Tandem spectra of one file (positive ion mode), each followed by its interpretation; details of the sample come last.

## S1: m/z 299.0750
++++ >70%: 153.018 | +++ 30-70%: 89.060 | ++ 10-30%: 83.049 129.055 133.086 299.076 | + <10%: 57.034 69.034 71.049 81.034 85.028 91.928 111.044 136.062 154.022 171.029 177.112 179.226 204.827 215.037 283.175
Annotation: [M+H]+ of C13H14O8; a weak lead is O=C(OC1COC2C(O)COC12)c1cc(O)c(O)c(O)c1 or something close to it. Confidence 0.50. Observed at 1.8 min.
Peak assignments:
  57.034: C3H5O+
  69.034: C4H5O+
  83.049: C5H7O+
  89.060: C4H9O2+
  111.044: C6H7O2+
  129.055: C6H9O3+
  153.018: C7H5O4+
  299.076: precursor
Chance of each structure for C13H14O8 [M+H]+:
  0.40 O=C(OC1COC2C(O)COC12)c1cc(O)c(O)c(O)c1
  0.60 not listed

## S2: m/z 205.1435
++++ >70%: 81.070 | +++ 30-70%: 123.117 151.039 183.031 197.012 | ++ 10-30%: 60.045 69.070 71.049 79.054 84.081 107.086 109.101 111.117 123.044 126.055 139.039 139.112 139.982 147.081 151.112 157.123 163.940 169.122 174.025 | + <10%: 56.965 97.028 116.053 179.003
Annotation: Mass differences fit 2 H2O to 169.122, 3 H2O to 151.112. Fragments with one fitting formula: 157.123 C9H17O2+, 111.117 C8H15+, 84.081 C5H10N+, 71.049 C4H7O+, 69.070 C5H9+. Observed at 1.6 min.

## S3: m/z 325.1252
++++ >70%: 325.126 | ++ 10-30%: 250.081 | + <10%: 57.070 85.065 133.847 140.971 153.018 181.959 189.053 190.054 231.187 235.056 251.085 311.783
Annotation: Ion formula probably C14H22NaO7+. Confidence 0.81. Observed at 1.7 min.
Peak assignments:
  57.070: C4H9+
  85.065: C5H9O+
  153.018: C7H5O4+
  189.053: C9H10NaO3+
  250.081: C11H15NaO5+•
  325.126: precursor

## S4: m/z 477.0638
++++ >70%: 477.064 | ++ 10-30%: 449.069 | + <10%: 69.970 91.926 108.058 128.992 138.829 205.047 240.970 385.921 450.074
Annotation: Ion formula probably C19H18NaO13+. Another ion of the same compound would help confirm this. Confidence 0.81. Observed at 1.7 min.
Peak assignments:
  205.047: C9H10NaO4+
  449.069: C18H18NaO12+ loss of CO
  477.064: precursor

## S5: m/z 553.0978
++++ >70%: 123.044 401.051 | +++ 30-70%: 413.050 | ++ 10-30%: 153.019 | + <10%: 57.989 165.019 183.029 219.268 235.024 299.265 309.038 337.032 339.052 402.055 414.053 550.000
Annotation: Formula candidates: C25H22NaO13+ 0.18. Observed at 1.6 min.

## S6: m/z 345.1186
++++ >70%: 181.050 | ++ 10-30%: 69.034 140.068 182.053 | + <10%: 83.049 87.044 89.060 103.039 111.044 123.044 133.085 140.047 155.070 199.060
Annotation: Fragments with one fitting formula: 103.039 C4H7O3+, 69.034 C4H5O+. Observed at 1.6 min.

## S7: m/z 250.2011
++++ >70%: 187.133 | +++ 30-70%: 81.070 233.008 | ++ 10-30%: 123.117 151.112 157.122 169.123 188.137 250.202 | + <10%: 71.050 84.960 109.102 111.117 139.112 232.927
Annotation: No annotation. Observed at 1.7 min.

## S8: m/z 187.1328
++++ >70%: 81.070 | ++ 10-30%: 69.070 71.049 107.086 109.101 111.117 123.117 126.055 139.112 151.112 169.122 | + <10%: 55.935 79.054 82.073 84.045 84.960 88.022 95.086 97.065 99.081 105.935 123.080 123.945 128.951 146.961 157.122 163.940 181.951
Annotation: Likely formula C10H18O3 ([M+H]+, ion C10H19O3+). Confidence 0.79. Observed at 1.8 min.
Peak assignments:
  69.070: C5H9+
  71.049: C4H7O+
  79.054: C6H7+
  81.070: C6H9+
  95.086: C7H11+ loss of C3H8O3
  97.065: C6H9O+ loss of C4H10O2
  99.081: C6H11O+ loss of C4H8O2
  107.086: C8H11+ loss of C2H8O3
  109.101: C8H13+ loss of C2H6O3
  111.117: C8H15+ loss of C2H4O3
  123.080: C8H11O+ loss of C2H8O2
  123.117: C9H15+ loss of CH2O2 + H2O
  139.112: C9H15O+ loss of CH4O2
  151.112: C10H15O+ loss of 2 H2O
  157.122: C9H17O2+ loss of CH2O
  169.122: C10H17O2+ loss of H2O

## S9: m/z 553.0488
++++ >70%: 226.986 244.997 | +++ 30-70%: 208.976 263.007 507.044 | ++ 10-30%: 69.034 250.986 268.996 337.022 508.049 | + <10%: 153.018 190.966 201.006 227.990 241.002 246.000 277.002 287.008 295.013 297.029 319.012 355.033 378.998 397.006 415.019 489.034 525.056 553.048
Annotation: Formula candidates: C19H21O17S+ 0.09. Mass differences fit CH2O2 to 507.044. Fragments with one fitting formula: 69.034 C4H5O+. Observed at 1.7 min.

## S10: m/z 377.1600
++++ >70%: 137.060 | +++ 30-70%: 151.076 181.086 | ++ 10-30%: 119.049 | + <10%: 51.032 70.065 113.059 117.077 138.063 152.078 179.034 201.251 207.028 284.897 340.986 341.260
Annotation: Likely formula C20H24O7 ([M+H]+, ion C20H25O7+). Confidence 0.84. Observed at 1.7 min.
Peak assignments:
  113.059: C6H9O2+
  119.049: C8H7O+
  137.060: C8H9O2+
  151.076: C9H11O2+
  181.086: C10H13O3+

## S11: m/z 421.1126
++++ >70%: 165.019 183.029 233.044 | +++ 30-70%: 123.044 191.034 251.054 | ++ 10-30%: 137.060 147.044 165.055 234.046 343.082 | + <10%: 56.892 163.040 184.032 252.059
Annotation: Likely formula C20H20O10 ([M+H]+, ion C20H21O10+). Confidence 0.74. Observed at 1.7 min.
Peak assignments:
  123.044: C7H7O2+
  137.060: C8H9O2+
  147.044: C9H7O2+
  165.019: C8H5O4+
  165.055: C9H9O3+
  183.029: C8H7O5+
  191.034: C10H7O4+
  233.044: C12H9O5+
  251.054: C12H11O6+
  343.082: C18H15O7+ loss of C2H6O3

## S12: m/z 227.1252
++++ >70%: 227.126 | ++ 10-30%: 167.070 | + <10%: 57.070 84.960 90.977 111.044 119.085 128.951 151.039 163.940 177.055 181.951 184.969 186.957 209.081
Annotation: Reads as inorganic or metal-containing ion. A better scan would help confirm this. Confidence 0.72. Observed at 1.5 min.

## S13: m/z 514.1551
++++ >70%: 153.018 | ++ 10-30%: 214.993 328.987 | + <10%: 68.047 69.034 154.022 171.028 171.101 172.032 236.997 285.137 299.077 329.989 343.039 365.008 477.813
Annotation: Ion formula probably C22H28NO13+. Confidence 0.83. Observed at 1.8 min.
Peak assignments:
  69.034: C4H5O+
  153.018: C7H5O4+
  299.077: C13H15O8+

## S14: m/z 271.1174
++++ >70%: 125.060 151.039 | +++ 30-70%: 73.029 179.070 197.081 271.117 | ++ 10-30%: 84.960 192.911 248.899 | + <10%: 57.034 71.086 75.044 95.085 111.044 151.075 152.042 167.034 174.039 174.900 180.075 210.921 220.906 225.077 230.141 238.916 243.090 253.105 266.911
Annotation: Ion formula probably C13H19O6+. Another ion of the same compound would help confirm this. Confidence 0.66. Observed at 1.6 min.
Peak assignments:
  73.029: C3H5O2+
  111.044: C6H7O2+
  125.060: C7H9O2+
  151.039: C8H7O3+
  151.075: C9H11O2+
  167.034: C8H7O4+
  179.070: C10H11O3+ loss of C3H8O3
  197.081: C10H13O4+ loss of C3H6O2
  225.077: C11H13O5+ loss of C2H6O
  271.117: precursor

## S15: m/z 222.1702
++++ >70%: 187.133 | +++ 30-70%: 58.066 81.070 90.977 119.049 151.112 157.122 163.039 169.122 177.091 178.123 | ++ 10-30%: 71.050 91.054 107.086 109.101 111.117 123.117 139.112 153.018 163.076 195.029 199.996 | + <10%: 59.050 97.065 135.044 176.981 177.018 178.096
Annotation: Ion formula probably C10H24NO4+. Another ion of the same compound would help confirm this. Confidence 0.76. Observed at 1.7 min.
Peak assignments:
  59.050: C3H7O+
  71.050: C4H7O+
  81.070: C6H9+
  91.054: C7H7+
  97.065: C6H9O+
  107.086: C8H11+
  109.101: C8H13+
  111.117: C8H15+
  123.117: C9H15+ loss of CH9NO4
  139.112: C9H15O+ loss of CH9NO3
  151.112: C10H15O+ loss of H9NO3
  157.122: C9H17O2+ loss of CH7NO2
  169.122: C10H17O2+ loss of 2 H2O + NH3
  187.133: C10H19O3+ loss of H2O + NH3

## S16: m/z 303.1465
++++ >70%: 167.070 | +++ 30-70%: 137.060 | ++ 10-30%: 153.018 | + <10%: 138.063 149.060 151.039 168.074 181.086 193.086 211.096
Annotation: Formula candidates: C13H24N2O4P+ 0.33. Observed at 1.7 min.

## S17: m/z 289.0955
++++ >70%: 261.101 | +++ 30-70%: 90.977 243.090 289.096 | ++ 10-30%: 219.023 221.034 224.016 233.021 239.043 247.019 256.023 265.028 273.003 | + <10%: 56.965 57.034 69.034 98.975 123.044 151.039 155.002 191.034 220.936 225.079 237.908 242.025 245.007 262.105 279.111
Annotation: Mass differences fit CO to 261.101, CH2O2 to 243.090, C5H8 to 221.034. Observed at 1.7 min.

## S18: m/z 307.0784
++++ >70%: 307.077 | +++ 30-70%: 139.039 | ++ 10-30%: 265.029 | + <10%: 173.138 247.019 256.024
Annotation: Likely formula C13H16O7 ([M+Na]+, ion C13H16NaO7+). A better scan would help confirm this. Confidence 0.84. Observed at 1.7 min.
Peak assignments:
  139.039: C7H7O3+
  307.077: precursor
Chance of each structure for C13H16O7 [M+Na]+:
  0.23 Benzoyl-beta-D-glucoside, O=C(OC1OC(CO)C(O)C(O)C1O)c1ccccc1
  0.12 Helicin, O=Cc1ccccc1OC1OC(CO)C(O)C(O)C1O
  0.03 Helicid, O=Cc1ccc(OC2OC(CO)C(O)C(O)C2O)cc1
  0.03 OCC1OC2Oc3ccccc3C(O)OC2C(O)C1O
  0.59 not listed

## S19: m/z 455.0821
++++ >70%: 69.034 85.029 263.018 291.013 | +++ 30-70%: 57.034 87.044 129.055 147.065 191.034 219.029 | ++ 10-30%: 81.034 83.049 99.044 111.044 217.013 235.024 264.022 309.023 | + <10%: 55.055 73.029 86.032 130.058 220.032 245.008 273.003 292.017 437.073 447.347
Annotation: Ion formula probably C19H19O13+. Confidence 0.83. Observed at 1.7 min.
Peak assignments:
  55.055: C4H7+
  57.034: C3H5O+
  69.034: C4H5O+
  81.034: C5H5O+
  83.049: C5H7O+
  85.029: C4H5O2+
  87.044: C4H7O2+
  99.044: C5H7O2+
  111.044: C6H7O2+
  129.055: C6H9O3+
  147.065: C6H11O4+
  191.034: C10H7O4+
  219.029: C11H7O5+
  235.024: C11H7O6+
  263.018: C12H7O7+
  291.013: C13H7O8+
  309.023: C13H9O9+

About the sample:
Source: Mus musculus
MS platform: Q Exactive
Study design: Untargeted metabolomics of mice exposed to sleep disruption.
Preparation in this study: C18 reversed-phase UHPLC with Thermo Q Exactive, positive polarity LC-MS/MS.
Strain: C57BL/6N
Treatment: sleep disruption (group not specified)
Method: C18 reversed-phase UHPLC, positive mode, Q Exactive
Data set: ONR MouseStudy
Repository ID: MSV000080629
